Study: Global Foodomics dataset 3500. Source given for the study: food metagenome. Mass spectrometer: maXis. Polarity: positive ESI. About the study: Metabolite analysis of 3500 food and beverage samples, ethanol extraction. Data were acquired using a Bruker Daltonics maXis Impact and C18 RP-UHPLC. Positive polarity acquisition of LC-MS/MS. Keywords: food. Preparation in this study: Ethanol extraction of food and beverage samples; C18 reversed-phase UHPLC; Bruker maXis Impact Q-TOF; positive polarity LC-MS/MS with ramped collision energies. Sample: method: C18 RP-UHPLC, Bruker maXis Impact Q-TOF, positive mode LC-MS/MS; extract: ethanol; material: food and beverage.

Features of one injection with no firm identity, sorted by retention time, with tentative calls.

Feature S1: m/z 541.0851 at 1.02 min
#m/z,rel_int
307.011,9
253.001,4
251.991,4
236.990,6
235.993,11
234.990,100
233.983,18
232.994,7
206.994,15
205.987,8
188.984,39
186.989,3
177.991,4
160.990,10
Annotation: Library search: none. Ranked ion formulas (unconfirmed): C18H22N4NaO12S+ (94% of fragment height).

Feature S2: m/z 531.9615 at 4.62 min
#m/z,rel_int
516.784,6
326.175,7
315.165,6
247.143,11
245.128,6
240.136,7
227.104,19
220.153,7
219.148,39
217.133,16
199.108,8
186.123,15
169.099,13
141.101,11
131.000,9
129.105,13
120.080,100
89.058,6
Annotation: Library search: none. No confident formula. Low-mass fragments fit 120.080 C8H10N+.

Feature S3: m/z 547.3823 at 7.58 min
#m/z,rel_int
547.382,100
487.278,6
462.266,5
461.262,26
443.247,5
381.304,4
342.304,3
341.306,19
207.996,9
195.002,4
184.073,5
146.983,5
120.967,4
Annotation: Best ion formula, uncertain: C27H56NaO9+. Another ion of the same compound would help confirm this.

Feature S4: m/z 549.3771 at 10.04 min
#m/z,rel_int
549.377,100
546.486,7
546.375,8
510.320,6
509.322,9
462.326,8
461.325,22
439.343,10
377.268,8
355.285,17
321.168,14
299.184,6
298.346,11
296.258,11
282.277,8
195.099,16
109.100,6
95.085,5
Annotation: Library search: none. No confident formula.

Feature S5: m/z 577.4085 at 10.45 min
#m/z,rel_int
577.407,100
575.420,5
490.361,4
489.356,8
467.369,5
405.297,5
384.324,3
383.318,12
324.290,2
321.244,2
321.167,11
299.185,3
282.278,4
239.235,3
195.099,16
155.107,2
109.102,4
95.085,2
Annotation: Best ion formula, uncertain: C32H58NaO7+.
Assigned peaks: m/z 95.085 C7H11+ | m/z 109.102 C8H13+ | m/z 155.107 C9H15O2+ | m/z 195.099 C9H16NaO3+ | m/z 299.185 C16H27O5+ | m/z 321.167 C16H26NaO5+ | m/z 405.297 C23H42NaO4+ | m/z 489.356 C28H50NaO5+ | m/z 577.407 precursor

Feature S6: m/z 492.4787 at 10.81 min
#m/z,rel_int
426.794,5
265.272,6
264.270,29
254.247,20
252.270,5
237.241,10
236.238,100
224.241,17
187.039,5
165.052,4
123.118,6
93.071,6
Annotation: A weak lead: Cer 32:1;O2, C32H63NO3, [M+H-H2O]+. Confidence 0.58.
Assigned peaks: m/z 236.238 C16H30N+ | m/z 254.247 C16H32NO+ | m/z 264.270 C18H34N+

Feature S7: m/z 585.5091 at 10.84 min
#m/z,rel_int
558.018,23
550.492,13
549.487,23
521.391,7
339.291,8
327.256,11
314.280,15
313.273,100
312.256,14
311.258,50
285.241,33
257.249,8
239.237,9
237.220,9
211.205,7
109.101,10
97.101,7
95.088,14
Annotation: Best ion formula, uncertain: C35H69O6+.
Assigned peaks: m/z 97.101 C7H13+ | m/z 109.101 C8H13+ | m/z 239.237 C16H31O+ | m/z 311.258 C19H35O3+ | m/z 313.273 C19H37O3+ | m/z 339.291 C21H39O3+ | m/z 549.487 C35H65O4+

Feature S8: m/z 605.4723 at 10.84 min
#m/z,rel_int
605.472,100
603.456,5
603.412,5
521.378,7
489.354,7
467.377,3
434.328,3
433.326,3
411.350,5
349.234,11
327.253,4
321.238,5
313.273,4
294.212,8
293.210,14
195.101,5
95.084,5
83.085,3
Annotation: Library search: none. No confident formula. Low-mass fragments fit 83.085 C6H11+.

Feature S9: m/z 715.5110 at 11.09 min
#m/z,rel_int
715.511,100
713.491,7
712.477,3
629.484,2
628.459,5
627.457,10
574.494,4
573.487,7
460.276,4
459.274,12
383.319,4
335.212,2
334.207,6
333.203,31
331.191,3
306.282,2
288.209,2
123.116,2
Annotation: Best ion formula, uncertain: C39H73NO8P+. The selected precursor is its M+1 isotope peak.

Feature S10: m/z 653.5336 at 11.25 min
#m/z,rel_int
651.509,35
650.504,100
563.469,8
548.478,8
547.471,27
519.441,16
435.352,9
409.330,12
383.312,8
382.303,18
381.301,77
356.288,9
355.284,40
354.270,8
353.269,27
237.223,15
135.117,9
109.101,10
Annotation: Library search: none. No confident formula. Low-mass fragments fit 135.117 C10H15+, 109.101 C8H13+.

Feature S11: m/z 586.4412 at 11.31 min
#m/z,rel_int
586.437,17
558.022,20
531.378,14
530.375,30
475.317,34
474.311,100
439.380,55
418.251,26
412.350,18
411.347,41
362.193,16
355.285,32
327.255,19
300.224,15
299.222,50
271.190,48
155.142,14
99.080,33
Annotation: Best ion formula, uncertain: C36H61NO3P+. This scan alone may not settle the call.

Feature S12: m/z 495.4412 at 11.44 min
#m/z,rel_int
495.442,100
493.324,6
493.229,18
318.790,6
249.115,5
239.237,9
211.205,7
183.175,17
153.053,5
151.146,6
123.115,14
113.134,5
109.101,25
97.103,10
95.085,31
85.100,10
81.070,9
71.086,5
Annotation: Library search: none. No confident formula. Low-mass fragments fit 95.085 C7H11+, 81.070 C6H9+, 71.086 C5H11+.
